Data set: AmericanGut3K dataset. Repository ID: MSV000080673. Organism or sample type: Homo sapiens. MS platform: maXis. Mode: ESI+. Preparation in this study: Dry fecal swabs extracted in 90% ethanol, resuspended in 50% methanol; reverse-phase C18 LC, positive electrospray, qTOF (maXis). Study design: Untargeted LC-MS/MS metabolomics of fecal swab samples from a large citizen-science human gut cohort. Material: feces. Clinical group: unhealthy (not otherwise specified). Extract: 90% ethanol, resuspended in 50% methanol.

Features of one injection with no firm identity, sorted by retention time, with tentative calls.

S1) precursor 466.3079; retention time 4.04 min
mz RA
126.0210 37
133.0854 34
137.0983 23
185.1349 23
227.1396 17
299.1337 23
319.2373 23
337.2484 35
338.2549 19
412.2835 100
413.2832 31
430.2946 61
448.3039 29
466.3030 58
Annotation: Unknown.

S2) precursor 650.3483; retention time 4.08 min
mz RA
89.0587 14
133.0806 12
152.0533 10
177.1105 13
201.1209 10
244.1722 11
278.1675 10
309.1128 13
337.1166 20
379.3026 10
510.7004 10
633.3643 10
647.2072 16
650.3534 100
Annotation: Tentative composition C32H53NNaO11+. This scan alone may not settle the call.

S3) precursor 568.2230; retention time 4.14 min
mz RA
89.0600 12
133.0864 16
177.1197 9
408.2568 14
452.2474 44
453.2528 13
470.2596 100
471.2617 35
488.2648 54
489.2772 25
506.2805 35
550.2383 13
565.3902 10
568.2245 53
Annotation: Mass differences fit SO3 to 488.2648. Low-mass fragments fit 133.0864 C6H13O3+, 89.0600 C4H9O2+.

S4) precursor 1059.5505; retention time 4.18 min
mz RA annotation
321.2569 5
339.2689 12
414.2998 100 C26H40NO3+
415.3032 29
416.3040 4
432.3090 39 C26H42NO4+
433.3141 13
450.3223 14
530.2801 7
899.6345 5
900.6446 4
979.5976 20
980.5997 7
981.5988 4
Annotation: Tentative composition C52H87N2O16S2+. Likely class: Steroids and steroid derivatives.
Candidates for C26H43NO8S [2M+H]+, with the chance of each: CC(CCC(=O)NCC(=O)O)C1CCC2C3C(O)CC4CC(OS(=O)(=O)O)CCC4(C)C3CCC12C, p=0.30 | glycochenodeoxycholic acid 7-sulfate, CC(CCC(=O)NCC(=O)O)C1CCC2C3C(OS(=O)(=O)O)CC4CC(O)CCC4(C)C3CCC12C, p=0.04 | none of these, p=0.66

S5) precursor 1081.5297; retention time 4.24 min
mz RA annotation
339.2634 9
414.2978 34
415.3019 13
432.3095 22
433.3185 9
450.3257 8 C23H48NO5S+
454.2922 100
455.2948 43
456.3030 7
472.3036 9
530.2792 10
552.2515 8
568.2415 6
980.5917 7 C52H86NO16+ loss of NNaS2
Annotation: Tentative composition C52H86N2NaO16S2+. Another ion of the same compound would help confirm this.

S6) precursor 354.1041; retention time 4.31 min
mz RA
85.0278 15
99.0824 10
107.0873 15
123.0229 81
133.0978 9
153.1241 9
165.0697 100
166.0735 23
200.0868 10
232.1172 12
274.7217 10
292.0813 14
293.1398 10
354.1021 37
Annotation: Low-mass fragments fit 85.0278 C4H5O2+.

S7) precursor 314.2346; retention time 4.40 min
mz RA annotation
81.0324 3 C5H5O+
85.0273 45 C4H5O2+
141.0373 3
143.0864 3
153.1274 4 C10H17O+ loss of C7H15NO3
157.0488 9 C7H9O4+ loss of C10H23N
253.1438 10
255.1575 19 C14H23O4+ loss of C3H9N
256.1458 4
273.1639 4
285.2516 4
309.1313 5
312.2178 15
314.2335 100 C17H32NO4+ (precursor)
Annotation: Tentative composition C17H32NO4+. This scan alone may not settle the call.

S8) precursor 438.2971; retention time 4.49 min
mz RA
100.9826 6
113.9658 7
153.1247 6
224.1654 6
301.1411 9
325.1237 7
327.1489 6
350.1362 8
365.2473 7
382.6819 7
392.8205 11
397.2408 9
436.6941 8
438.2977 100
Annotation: Tentative composition C26H41NNaO3+. Another ion of the same compound would help confirm this.

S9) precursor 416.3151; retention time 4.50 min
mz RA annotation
76.0382 35 C2H6NO2+
85.0620 5
95.0853 4 C7H11+
145.1001 4 C11H13+
147.1156 4 C11H15+
161.1309 6
173.1309 4
213.1624 6 C16H21+
229.1916 4
323.2712 19 C24H35+ loss of C2H7NO3
324.2748 5
341.2847 24 C24H37O+ loss of C2H5NO2
342.2841 9
416.3151 100 C26H42NO3+ (precursor)
Annotation: [M+H-H2O]+ of C26H43NO4; best candidate, uncertain: Glycolithocholic acid, CC(CCC(=O)NCC(=O)O)C1CCC2C3CCC4CC(O)CCC4(C)C3CCC12C. Likely class: Steroids and steroid derivatives.
Candidates for C26H43NO4 [M+H-H2O]+, with the chance of each: Glycolithocholic acid, CC(CCC(=O)NCC(=O)O)C1CCC2C3CCC4CC(O)CCC4(C)C3CCC12C, p=0.59 | none of these, p=0.41

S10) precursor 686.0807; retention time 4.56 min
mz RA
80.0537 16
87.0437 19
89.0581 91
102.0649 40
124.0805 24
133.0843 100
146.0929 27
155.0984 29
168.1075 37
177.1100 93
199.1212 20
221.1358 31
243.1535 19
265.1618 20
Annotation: Low-mass fragments fit 87.0437 C4H7O2+.

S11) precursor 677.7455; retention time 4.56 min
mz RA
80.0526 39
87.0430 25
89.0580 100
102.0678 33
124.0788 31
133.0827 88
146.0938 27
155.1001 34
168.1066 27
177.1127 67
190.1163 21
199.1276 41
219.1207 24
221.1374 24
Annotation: Low-mass fragments fit 87.0430 C4H7O2+.

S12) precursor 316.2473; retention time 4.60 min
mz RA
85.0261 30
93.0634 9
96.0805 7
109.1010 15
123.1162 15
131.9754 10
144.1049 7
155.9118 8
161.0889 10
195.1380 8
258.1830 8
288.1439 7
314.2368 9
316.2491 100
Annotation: Tentative composition C17H34NO4+.

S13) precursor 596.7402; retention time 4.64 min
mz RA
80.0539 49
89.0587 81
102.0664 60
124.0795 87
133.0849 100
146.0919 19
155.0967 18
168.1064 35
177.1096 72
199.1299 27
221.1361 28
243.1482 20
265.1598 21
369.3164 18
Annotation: Low-mass fragments fit 89.0587 C4H9O2+.

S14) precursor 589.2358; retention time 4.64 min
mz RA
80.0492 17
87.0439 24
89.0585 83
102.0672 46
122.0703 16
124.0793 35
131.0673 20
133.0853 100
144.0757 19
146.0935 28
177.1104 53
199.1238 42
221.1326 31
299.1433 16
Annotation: Low-mass fragments fit 144.0757 C5H10N3O2+, 122.0703 C6H8N3+, 89.0585 C4H9O2+, 87.0439 C4H7O2+, 80.0492 C5H6N+.

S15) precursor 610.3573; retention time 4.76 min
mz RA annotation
135.1152 14
213.1595 15
221.1371 17 C10H21O5+
255.2134 15
283.2451 21
323.2720 32 C24H35+
341.2839 32 C24H37O+
383.3295 24 C27H43O+
401.3489 17
416.3115 100
417.3218 25 C23H45O6+ loss of C9H7NO4
434.3224 19
607.3699 17
607.7498 16
Annotation: Tentative composition C32H52NO10+.
Candidates for C32H51NO10 [M+H]+, with the chance of each: CC(CCC(=O)NCC(=O)O)C1CCC2C3CCC4CC(OC5OC(C(=O)O)C(O)C(O)C5O)CCC4(C)C3CCC12C, p=0.20 | none of these, p=0.80
